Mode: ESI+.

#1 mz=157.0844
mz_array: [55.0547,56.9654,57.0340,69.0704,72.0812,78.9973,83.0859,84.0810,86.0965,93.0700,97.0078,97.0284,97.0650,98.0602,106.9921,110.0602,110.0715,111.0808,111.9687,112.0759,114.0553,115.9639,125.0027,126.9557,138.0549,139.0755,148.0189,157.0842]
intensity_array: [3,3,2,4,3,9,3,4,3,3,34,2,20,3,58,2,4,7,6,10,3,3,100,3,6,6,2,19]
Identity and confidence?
Best ion formula, uncertain: C6H14NaO3+. Much of the strong signal is not assigned to this ion. It comes off at 57 s.

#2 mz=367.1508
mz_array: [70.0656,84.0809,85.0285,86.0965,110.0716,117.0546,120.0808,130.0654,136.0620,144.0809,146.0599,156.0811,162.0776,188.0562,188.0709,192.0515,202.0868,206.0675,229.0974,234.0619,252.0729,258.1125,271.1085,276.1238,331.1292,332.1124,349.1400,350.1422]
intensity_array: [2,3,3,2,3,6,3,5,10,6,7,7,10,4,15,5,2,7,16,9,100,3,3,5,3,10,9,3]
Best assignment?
Tentatively 1-beta-D-Glucopyranosyl-L-tryptophan, NC(Cc1cn(C2OC(CO)C(O)C(O)C2O)c2ccccc12)C(=O)O or a related isomer (C17H22N2O7, [M+H]+). Estimated probability 0.51. It comes off at 57 s.
Annotated peaks: 117.0546 C5H9O3+ | 130.0654 C9H8N+ | 144.0809 C10H10N+ | 146.0599 C9H8NO+ | 156.0811 C11H10N+ | 188.0562 C7H10NO5+ | 188.0709 C11H10NO2+ | 192.0515 C6H10NO6+ | 229.0974 C13H13N2O2+ | 234.0619 C8H12NO7+ | 252.0729 C11H12N2O5+• | 276.1238 C15H18NO4+ (loss of C2H5NO3) | 332.1124 C17H18NO6+ (loss of H2O + NH3) | 349.1400 C17H21N2O6+ (loss of H2O)

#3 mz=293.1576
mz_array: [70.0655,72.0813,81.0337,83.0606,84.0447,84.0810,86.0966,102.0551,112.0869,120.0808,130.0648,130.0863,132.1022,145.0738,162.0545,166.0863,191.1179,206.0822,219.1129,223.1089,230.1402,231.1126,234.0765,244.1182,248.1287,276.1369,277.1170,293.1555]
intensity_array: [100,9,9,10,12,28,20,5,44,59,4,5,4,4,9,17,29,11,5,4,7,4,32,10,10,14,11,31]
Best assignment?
Fragments with one fitting formula: 120.0808 C8H10N+, 112.0869 C5H10N3+, 102.0551 C4H8NO2+, 86.0966 C5H12N+, 84.0810 C5H10N+, 84.0447 C4H6NO+, 83.0606 C4H7N2+, 81.0337 C5H5O+, 72.0813 C4H10N+, 70.0655 C4H8N+. Often a marker: 120.0808 (phenylalanine immonium), 86.0966 (leucine or isoleucine immonium), 84.0810 (lysine or pipecolate immonium); isomers are possible. Formula: undetermined. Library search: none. It comes off at 58 s.

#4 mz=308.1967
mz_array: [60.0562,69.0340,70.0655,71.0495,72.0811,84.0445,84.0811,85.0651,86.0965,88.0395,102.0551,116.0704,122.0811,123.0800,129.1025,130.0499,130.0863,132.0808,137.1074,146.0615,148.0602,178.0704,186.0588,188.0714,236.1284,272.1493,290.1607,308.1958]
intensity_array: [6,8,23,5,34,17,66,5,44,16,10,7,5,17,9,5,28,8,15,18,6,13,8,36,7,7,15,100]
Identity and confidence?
Ion formula C16H26N3O3+; adduct and structure open. This scan alone may not settle the call. Estimated probability 0.93. It comes off at 59 s.
Annotated peaks: 69.0340 C4H5O+ | 70.0655 C4H8N+ | 71.0495 C4H7O+ | 72.0811 C4H10N+ | 84.0445 C4H6NO+ | 84.0811 C5H10N+ | 85.0651 C5H9O+ | 86.0965 C5H12N+ | 88.0395 C3H6NO2+ | 102.0551 C4H8NO2+ | 116.0704 C5H10NO2+ | 122.0811 C4H12NO3+ | 123.0800 C8H11O+ | 129.1025 C6H13N2O+ | 130.0499 C5H8NO3+ | 130.0863 C6H12NO2+ | 132.0808 C9H10N+ | 137.1074 C8H13N2+ | 236.1284 C13H18NO3+ (loss of C3H8N2) | 308.1958 C16H26N3O3+ precursor

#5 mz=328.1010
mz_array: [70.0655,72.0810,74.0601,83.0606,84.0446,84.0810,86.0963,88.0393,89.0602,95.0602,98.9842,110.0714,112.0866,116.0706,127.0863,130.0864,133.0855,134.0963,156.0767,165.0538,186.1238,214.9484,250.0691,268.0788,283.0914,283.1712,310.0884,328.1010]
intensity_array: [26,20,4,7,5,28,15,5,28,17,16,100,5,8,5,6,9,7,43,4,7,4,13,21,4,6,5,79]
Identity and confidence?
Best ion formula, uncertain: C12H19NNaO8+. Estimated probability 0.57. It comes off at 59 s.
Annotated peaks: 70.0655 C4H8N+ | 72.0810 C4H10N+ | 84.0446 C4H6NO+ | 84.0810 C5H10N+ | 86.0963 C5H12N+ | 88.0393 C3H6NO2+ | 89.0602 C4H9O2+ | 116.0706 C5H10NO2+ | 130.0864 C6H12NO2+ | 134.0963 C9H12N+ | 165.0538 C9H9O3+ | 250.0691 C10H13NNaO5+ (loss of C2H6O3) | 268.0788 C10H15NNaO6+ (loss of C2H4O2) | 310.0884 C12H17NNaO7+ (loss of H2O) | 328.1010 C12H19NNaO8+ precursor

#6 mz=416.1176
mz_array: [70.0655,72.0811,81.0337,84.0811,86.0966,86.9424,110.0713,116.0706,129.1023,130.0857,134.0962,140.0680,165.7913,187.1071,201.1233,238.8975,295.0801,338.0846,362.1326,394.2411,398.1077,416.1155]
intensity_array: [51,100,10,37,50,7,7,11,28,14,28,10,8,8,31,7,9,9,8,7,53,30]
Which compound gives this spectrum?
Ion C15H23NNaO11+, likely [M+Na]+ of C15H23NO11; structure open. This ion alone may not settle the call. Estimated probability 0.88. It comes off at 59 s.
Annotated peaks: 70.0655 C4H8N+ | 72.0811 C4H10N+ | 81.0337 C5H5O+ | 84.0811 C5H10N+ | 86.0966 C5H12N+ | 116.0706 C5H10NO2+ | 130.0857 C6H12NO2+ | 134.0962 C9H12N+ | 140.0680 C5H11NNaO2+ | 338.0846 C13H17NNaO8+ (loss of C2H6O3) | 398.1077 C15H21NNaO10+ (loss of H2O) | 416.1155 C15H23NNaO11+ precursor

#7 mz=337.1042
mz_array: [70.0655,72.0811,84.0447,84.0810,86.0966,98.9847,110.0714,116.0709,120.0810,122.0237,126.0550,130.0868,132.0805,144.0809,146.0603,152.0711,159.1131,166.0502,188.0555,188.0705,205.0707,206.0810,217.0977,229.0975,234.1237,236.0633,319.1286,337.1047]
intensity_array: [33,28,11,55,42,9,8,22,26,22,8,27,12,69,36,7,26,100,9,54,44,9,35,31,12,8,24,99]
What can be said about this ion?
Fragments with one fitting formula: 152.0711 C8H10NO2+, 144.0809 C10H10N+, 132.0805 C9H10N+, 130.0868 C6H12NO2+, 120.0810 C8H10N+, 116.0709 C5H10NO2+, 86.0966 C5H12N+, 84.0810 C5H10N+, 84.0447 C4H6NO+, 72.0811 C4H10N+, 70.0655 C4H8N+. Often a marker: 120.0810 (phenylalanine immonium), 86.0966 (leucine or isoleucine immonium), 84.0810 (lysine or pipecolate immonium); isomers are possible. Ranked ion formulas (unconfirmed): C15H17N2O7+ 0.19. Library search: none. It comes off at 59 s.

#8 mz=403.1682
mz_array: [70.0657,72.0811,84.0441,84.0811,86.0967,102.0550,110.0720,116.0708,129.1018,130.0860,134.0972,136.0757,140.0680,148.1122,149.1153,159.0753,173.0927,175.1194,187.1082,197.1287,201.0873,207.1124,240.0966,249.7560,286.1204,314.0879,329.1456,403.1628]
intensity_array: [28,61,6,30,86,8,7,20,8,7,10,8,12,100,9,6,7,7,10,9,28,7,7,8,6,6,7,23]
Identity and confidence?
Ion C15H28N2NaO9+, likely [M+Na]+ of C15H28N2O9; structure open. Likely class: Carboxylic acids and derivatives. This ion alone may not settle the call. Estimated probability 0.86. It comes off at 60 s.
Annotated peaks: 70.0657 C4H8N+ | 72.0811 C4H10N+ | 84.0441 C4H6NO+ | 84.0811 C5H10N+ | 86.0967 C5H12N+ | 102.0550 C4H8NO2+ | 116.0708 C5H10NO2+ | 129.1018 C6H13N2O+ | 130.0860 C6H12NO2+ | 134.0972 C9H12N+ | 136.0757 C8H10NO+ | 140.0680 C5H11NNaO2+ | 148.1122 C10H14N+ | 173.0927 C7H13N2O3+ | 187.1082 C8H15N2O3+ | 197.1287 C10H17N2O2+ | 201.0873 C8H13N2O4+ | 207.1124 C11H15N2O2+

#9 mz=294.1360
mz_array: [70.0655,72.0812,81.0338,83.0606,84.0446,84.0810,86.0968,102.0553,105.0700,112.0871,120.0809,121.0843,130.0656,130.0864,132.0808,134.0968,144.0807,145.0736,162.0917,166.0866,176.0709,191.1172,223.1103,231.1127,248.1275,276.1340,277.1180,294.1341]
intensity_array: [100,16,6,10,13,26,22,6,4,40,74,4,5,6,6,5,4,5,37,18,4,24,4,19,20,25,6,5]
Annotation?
Ion C15H20NO5+, likely [M+H]+ of C15H19NO5; structure open. Estimated probability 0.71. It comes off at 61 s.
Annotated peaks: 70.0655 C4H8N+ | 72.0812 C4H10N+ | 81.0338 C5H5O+ | 84.0446 C4H6NO+ | 84.0810 C5H10N+ | 86.0968 C5H12N+ | 102.0553 C4H8NO2+ | 105.0700 C8H9+ | 120.0809 C8H10N+ | 130.0656 C9H8N+ | 130.0864 C6H12NO2+ | 132.0808 C9H10N+ | 134.0968 C9H12N+ | 162.0917 C10H12NO+ | 166.0866 C9H12NO2+ | 176.0709 C10H10NO2+ | 248.1275 C14H18NO3+ (loss of CH2O2) | 294.1341 C15H20NO5+ precursor

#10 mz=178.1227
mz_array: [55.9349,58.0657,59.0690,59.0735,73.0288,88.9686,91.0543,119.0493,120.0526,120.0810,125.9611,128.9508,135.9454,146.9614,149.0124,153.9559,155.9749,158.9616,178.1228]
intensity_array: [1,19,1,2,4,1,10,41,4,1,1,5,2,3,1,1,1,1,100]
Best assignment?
[M]+ of C11H16NO, probably trimethyl(phenacyl)azanium, C[N+](C)(C)CC(=O)c1ccccc1. Estimated probability 0.76. It comes off at 61 s.
Chance of each structure for C11H16NO [M]+: trimethyl(phenacyl)azanium, C[N+](C)(C)CC(=O)c1ccccc1, p=76% | none of these, p=24%
Annotated peaks: 58.0657 C3H8N+ dimethyliminium | 91.0543 C7H7+ (loss of C4H9NO) | 119.0493 C8H7O+ from *CC(=O)c1ccccc1 | 178.1228 C11H16NO+ precursor

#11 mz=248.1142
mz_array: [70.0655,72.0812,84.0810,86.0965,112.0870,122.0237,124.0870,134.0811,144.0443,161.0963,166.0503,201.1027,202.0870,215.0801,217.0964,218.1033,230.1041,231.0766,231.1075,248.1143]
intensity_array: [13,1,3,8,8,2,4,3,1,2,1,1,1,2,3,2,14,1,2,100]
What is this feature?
Best ion formula, uncertain: C11H14N5O2+. This scan alone may not settle the call. Estimated probability 0.73. It comes off at 62 s.
Annotated peaks: 70.0655 C4H8N+ | 84.0810 C5H10N+ | 112.0870 C5H10N3+ | 122.0237 C6H4NO2+ | 124.0870 C6H10N3+ | 144.0443 C9H6NO+ | 215.0801 C10H9N5O+• | 217.0964 C10H11N5O+• | 218.1033 C10H12N5O+ (loss of CH2O) | 230.1041 C11H12N5O+ (loss of H2O) | 248.1143 C11H14N5O2+ precursor

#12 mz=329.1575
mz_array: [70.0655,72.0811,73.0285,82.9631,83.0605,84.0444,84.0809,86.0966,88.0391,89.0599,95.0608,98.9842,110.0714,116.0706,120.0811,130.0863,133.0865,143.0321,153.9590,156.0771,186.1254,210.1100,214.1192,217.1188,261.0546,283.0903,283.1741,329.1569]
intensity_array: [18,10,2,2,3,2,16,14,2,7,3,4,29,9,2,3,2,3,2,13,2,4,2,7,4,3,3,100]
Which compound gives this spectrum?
Fragments with one fitting formula: 120.0811 C8H10N+, 116.0706 C5H10NO2+, 95.0608 C5H7N2+, 89.0599 C4H9O2+, 88.0391 C3H6NO2+, 86.0966 C5H12N+, 84.0809 C5H10N+, 84.0444 C4H6NO+, 83.0605 C4H7N2+, 73.0285 C3H5O2+, 72.0811 C4H10N+, 70.0655 C4H8N+. Often a marker: 89.0599 (polyethylene glycol unit), 86.0966 (leucine or isoleucine immonium), 84.0809 (lysine or pipecolate immonium); isomers are possible. Formula: undetermined. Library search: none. It comes off at 62 s.

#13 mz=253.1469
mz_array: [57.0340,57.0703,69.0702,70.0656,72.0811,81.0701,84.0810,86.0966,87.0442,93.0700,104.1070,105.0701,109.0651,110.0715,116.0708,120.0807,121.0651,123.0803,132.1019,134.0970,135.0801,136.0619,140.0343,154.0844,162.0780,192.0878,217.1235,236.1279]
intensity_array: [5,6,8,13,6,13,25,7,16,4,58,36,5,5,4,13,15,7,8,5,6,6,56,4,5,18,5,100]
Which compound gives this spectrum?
Fragments with one fitting formula: 120.0807 C8H10N+, 105.0701 C8H9+, 86.0966 C5H12N+, 84.0810 C5H10N+, 81.0701 C6H9+, 72.0811 C4H10N+, 70.0656 C4H8N+, 69.0702 C5H9+, 57.0703 C4H9+. Often a marker: 84.0810 (lysine or pipecolate immonium); isomers are possible. Formula: undetermined. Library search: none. It comes off at 62 s.

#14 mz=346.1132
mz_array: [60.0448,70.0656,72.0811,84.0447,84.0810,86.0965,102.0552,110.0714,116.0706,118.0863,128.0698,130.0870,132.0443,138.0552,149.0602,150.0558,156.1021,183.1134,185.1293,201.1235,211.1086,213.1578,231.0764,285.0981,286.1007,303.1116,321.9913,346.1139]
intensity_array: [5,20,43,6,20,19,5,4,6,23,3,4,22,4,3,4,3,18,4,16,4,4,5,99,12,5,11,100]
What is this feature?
Fragments with one fitting formula: 118.0863 C5H12NO2+, 116.0706 C5H10NO2+, 86.0965 C5H12N+, 84.0810 C5H10N+, 84.0447 C4H6NO+, 72.0811 C4H10N+, 70.0656 C4H8N+. Often a marker: 86.0965 (leucine or isoleucine immonium), 84.0810 (lysine or pipecolate immonium), 70.0656 (proline immonium); isomers are possible. Formula: undetermined. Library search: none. It comes off at 62 s.

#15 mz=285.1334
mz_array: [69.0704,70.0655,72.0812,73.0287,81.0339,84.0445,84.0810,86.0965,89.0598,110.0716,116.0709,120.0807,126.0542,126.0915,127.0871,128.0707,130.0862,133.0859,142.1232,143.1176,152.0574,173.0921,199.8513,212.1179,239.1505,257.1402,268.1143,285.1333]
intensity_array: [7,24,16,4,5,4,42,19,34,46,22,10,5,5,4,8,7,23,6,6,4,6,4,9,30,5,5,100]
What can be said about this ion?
Fragments with one fitting formula: 142.1232 C8H16NO+, 127.0871 C6H11N2O+, 120.0807 C8H10N+, 116.0709 C5H10NO2+, 89.0598 C4H9O2+, 86.0965 C5H12N+, 84.0810 C5H10N+, 84.0445 C4H6NO+, 81.0339 C5H5O+, 73.0287 C3H5O2+, 72.0812 C4H10N+, 70.0655 C4H8N+, 69.0704 C5H9+. Often a marker: 120.0807 (phenylalanine immonium), 89.0598 (polyethylene glycol unit), 86.0965 (leucine or isoleucine immonium); isomers are possible. Formula: undetermined. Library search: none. It comes off at 62 s.

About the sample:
Organism: Mus musculus
Instrument: Q Exactive
Material: feces
Strain: C57BL/6N
Method: C18 UHPLC, Q Exactive, positive mode
Dataset: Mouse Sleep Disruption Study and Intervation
